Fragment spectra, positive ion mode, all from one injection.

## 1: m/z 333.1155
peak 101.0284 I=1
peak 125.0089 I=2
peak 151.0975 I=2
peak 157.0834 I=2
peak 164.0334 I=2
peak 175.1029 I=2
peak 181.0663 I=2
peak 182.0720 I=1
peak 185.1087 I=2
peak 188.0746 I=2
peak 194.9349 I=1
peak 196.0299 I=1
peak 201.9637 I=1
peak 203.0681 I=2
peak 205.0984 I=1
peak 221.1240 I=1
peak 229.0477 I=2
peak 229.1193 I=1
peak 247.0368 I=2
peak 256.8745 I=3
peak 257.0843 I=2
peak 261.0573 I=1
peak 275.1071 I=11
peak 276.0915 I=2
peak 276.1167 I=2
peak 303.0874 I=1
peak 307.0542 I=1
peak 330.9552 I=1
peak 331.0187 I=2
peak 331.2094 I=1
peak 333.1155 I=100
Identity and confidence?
Neutral losses: C6H8O6 to 157.0834. Small ions: 164.0334 C8H6NO3+, 151.0975 C7H11N4+. Elutes at 1.5 min.

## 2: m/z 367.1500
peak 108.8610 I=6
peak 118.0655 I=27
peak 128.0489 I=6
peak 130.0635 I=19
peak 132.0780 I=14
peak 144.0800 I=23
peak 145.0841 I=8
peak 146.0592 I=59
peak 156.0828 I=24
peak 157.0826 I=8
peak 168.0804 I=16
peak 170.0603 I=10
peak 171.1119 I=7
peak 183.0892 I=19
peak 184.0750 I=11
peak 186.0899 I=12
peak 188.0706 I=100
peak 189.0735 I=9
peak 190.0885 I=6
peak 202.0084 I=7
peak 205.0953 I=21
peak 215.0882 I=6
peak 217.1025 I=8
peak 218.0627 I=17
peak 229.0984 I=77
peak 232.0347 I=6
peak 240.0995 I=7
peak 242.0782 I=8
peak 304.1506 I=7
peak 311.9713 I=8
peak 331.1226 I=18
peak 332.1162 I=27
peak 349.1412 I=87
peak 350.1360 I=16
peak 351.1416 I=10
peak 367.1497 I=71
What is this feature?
The ion is C17H23N2O7+. This scan alone may not settle the call. Elutes at 1.5 min.

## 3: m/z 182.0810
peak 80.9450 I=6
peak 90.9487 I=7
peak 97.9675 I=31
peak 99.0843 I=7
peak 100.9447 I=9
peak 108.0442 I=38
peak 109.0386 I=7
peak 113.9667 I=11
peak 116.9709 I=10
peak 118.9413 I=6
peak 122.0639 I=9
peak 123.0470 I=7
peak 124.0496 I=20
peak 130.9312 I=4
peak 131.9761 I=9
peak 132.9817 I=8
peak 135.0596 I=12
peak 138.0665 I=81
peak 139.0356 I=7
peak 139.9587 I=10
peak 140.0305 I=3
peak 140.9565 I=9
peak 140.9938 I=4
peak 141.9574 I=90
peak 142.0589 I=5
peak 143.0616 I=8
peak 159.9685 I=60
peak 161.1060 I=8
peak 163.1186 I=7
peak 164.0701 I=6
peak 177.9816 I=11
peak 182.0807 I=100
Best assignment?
Ion C9H12NO3+, likely [M+H]+ of C9H11NO3; structure open. Elutes at 1.6 min.

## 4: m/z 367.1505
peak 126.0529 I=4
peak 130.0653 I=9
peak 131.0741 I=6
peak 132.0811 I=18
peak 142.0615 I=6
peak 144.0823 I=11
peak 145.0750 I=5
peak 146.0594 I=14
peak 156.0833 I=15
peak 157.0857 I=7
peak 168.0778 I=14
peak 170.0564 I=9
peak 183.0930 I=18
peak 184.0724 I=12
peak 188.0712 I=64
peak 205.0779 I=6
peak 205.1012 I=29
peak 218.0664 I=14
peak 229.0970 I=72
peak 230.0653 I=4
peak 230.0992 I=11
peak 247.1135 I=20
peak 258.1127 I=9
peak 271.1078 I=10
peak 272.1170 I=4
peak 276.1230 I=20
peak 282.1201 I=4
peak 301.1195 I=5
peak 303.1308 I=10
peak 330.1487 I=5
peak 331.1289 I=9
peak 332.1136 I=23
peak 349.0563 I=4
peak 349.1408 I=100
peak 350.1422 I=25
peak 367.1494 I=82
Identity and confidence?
The ion is C17H23N2O7+. Elutes at 1.6 min.

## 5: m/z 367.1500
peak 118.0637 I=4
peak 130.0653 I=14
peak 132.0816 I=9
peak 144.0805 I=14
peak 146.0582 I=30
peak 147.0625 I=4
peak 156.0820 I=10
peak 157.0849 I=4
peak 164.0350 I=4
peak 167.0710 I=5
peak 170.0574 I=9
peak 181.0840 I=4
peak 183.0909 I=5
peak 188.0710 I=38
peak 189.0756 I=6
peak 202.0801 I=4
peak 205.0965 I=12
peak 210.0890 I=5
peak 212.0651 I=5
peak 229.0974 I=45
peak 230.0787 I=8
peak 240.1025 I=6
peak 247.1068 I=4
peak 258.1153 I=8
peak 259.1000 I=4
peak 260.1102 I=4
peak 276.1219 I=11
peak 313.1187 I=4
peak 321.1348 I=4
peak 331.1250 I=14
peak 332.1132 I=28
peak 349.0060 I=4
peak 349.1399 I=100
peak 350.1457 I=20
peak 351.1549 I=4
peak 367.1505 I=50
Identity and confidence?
The ion is C17H23N2O7+. Elutes at 1.6 min.

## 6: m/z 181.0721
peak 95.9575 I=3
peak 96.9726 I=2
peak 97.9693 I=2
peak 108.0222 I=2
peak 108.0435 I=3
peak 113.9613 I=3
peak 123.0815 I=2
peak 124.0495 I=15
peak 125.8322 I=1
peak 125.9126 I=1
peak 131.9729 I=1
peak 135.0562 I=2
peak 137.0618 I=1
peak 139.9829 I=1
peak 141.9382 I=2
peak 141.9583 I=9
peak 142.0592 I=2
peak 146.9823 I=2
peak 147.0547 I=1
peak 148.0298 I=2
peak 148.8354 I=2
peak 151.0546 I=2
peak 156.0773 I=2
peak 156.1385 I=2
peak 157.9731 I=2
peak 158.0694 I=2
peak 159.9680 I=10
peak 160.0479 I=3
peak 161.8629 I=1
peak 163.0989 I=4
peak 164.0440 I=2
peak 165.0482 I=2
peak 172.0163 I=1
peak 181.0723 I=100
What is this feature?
[M+H]+ of C7H8N4O2; best candidate, uncertain: Theophylline, Cn1c(=O)c2[nH]cnc2n(C)c1=O. Elutes at 1.6 min.

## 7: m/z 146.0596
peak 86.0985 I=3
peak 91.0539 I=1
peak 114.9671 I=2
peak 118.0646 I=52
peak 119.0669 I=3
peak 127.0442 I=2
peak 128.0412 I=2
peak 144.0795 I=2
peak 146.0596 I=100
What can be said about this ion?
The ion is C9H8NO+. This scan alone may not settle the call. Confidence 0.96. Elutes at 1.6 min.
Assigned peaks: 118.0646: C8H8N+ | 146.0596: C9H8NO+ (precursor)

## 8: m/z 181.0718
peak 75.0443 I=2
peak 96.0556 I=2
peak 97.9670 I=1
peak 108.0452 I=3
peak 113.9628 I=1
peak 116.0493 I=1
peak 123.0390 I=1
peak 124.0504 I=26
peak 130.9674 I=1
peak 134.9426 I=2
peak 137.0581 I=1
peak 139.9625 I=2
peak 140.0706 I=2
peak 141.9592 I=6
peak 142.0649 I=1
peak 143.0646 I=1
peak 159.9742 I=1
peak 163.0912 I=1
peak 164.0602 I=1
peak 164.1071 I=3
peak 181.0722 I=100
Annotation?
[M+H]+ of C7H8N4O2; best candidate, uncertain: Theophylline, Cn1c(=O)c2[nH]cnc2n(C)c1=O. This scan alone may not settle the call. Confidence 0.54. Elutes at 1.6 min.
Assigned peaks: 75.0443: C3H7O2+ | 96.0556: C4H6N3+ | 124.0504: C5H6N3O+ | 181.0722: C7H9N4O2+ (precursor)
Possible structures for C7H8N4O2 [M+H]+ (probability): 54% Theophylline, Cn1c(=O)c2[nH]cnc2n(C)c1=O | 11% 1,9-dimethyl-7H-purine-6,8-dione, Cn1cnc2c([nH]c(=O)n2C)c1=O | 10% Cn1c2ncnc-2c(O)n(C)c1=O | 25% not listed

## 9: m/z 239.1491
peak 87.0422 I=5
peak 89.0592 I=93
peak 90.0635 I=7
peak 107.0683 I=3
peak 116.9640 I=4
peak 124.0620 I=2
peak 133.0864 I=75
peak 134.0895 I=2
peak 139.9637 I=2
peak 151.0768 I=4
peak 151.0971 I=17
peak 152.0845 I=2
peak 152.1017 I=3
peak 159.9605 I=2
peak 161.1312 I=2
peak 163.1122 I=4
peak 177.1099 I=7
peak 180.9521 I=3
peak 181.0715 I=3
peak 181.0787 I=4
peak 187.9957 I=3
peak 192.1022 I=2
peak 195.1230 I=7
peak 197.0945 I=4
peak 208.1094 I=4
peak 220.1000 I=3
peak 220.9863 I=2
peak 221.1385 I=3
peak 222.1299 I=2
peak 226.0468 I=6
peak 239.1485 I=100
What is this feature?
[M+H]+ of C10H22O6; probably pentaethylene glycol, OCCOCCOCCOCCOCCO or a near isomer. This scan alone may not settle the call. Confidence 0.71. Elutes at 1.7 min.
Assigned peaks: 89.0592: C4H9O2+ | 133.0864: C6H13O3+ | 151.0971: C6H15O4+ | 195.1230: C8H19O5+ | 239.1485: C10H23O6+ (precursor)
Possible structures for C10H22O6 [M+H]+ (probability): 33% pentaethylene glycol, OCCOCCOCCOCCOCCO | 67% not listed

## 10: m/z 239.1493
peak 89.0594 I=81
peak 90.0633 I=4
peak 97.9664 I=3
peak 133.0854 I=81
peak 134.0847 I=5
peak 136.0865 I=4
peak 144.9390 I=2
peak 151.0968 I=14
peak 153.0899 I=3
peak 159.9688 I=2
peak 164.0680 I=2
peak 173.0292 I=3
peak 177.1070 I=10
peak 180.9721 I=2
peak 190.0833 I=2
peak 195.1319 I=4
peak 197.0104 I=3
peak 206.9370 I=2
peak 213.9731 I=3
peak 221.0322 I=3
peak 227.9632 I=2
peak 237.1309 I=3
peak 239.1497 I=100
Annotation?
Likely pentaethylene glycol, OCCOCCOCCOCCOCCO (C10H22O6, [M+H]+). Confidence 0.87. Elutes at 1.7 min.
Assigned peaks: 89.0594: C4H9O2+ | 133.0854: C6H13O3+ | 151.0968: C6H15O4+ | 239.1497: C10H23O6+ (precursor)
Possible structures for C10H22O6 [M+H]+ (probability): 87% pentaethylene glycol, OCCOCCOCCOCCOCCO | 13% not listed

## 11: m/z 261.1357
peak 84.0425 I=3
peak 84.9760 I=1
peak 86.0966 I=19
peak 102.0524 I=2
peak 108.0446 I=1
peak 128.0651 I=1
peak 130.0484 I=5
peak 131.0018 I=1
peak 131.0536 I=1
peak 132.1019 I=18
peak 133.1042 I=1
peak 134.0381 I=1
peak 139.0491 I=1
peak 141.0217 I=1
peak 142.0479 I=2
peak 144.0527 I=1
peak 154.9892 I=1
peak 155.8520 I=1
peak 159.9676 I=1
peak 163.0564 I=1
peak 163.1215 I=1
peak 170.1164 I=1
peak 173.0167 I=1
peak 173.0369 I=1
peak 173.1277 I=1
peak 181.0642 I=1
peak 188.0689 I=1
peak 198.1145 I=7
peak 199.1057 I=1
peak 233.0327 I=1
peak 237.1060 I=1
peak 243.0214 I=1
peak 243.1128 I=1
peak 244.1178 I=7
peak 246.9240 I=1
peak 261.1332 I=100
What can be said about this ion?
Small ions: 132.1019 C6H14NO2+, 108.0446 C6H6NO+, 86.0966 C5H12N+. Elutes at 1.7 min.

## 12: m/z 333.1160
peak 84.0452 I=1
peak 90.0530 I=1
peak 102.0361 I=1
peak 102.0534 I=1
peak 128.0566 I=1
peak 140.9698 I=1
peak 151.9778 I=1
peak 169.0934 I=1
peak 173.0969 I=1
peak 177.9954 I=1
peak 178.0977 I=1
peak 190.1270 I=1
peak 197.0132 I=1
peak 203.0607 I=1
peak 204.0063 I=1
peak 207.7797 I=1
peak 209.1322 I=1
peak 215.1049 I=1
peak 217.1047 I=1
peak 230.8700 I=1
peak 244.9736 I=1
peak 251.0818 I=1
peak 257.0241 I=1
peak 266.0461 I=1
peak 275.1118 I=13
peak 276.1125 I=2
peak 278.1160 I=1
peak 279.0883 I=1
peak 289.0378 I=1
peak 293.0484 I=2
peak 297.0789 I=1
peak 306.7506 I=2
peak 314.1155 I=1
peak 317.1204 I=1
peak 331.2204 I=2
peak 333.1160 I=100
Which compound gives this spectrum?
Best ion formula, uncertain: C12H22NaO9+. This scan alone may not settle the call. Elutes at 1.7 min.

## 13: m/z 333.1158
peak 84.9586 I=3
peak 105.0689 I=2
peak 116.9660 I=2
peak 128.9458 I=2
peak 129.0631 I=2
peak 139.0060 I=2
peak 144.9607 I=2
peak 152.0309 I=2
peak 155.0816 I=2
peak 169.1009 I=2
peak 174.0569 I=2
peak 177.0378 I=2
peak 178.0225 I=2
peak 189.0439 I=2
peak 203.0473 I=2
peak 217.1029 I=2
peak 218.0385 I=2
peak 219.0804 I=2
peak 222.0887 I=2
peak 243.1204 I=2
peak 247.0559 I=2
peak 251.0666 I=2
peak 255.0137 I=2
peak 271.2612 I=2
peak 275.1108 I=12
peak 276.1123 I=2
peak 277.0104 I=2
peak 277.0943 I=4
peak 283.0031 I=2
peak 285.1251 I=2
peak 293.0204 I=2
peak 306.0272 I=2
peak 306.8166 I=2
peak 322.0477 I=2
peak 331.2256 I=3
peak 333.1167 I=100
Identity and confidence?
Best ion formula, uncertain: C12H22NaO9+. This scan alone may not settle the call. Elutes at 1.7 min.

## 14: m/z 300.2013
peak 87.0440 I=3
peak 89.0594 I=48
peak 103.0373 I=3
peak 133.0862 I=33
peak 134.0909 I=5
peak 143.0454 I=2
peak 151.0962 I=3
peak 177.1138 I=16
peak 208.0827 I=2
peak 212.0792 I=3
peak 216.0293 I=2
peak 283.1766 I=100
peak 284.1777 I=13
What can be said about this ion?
Best ion formula, uncertain: C12H30NO7+. Another ion of the same compound would help confirm this. Elutes at 1.8 min.

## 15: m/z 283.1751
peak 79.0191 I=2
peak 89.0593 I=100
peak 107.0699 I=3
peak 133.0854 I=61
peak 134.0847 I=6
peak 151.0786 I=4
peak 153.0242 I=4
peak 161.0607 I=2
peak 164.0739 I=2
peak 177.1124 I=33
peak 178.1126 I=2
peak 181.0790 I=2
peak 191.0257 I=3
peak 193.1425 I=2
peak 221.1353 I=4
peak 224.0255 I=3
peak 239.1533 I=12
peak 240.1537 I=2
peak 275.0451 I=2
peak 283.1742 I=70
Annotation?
Small ions: 133.0854 C6H13O3+, 89.0593 C4H9O2+. Elutes at 1.8 min.

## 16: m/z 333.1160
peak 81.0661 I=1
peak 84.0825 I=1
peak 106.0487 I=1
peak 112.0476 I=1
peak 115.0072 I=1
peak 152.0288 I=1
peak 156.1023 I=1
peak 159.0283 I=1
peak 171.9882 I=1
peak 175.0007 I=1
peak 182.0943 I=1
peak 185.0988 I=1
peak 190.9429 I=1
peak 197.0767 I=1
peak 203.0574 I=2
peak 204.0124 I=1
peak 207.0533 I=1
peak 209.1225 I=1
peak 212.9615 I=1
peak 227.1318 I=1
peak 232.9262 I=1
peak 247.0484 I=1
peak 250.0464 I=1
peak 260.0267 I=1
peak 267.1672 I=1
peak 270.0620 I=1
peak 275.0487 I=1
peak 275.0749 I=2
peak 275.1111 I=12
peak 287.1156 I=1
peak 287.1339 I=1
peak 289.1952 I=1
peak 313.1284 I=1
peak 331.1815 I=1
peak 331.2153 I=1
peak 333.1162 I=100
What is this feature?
Best ion formula, uncertain: C12H22NaO9+. This scan alone may not settle the call. Confidence 0.78. Elutes at 1.8 min.
Assigned peaks: 159.0283: C6H7O5+ | 190.9429: C2NaO9+ | 275.1111: C12H19O7+ | 333.1162: C12H22NaO9+ (precursor)

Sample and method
Species: Homo sapiens
Acquired on: maXis 4G
Preparation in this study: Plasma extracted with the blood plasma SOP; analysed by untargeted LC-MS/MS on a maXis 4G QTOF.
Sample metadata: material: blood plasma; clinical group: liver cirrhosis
Project: Nobel twin study blood plasma
Tags: blood, serum, twins, NAFLD, Cirrhosis
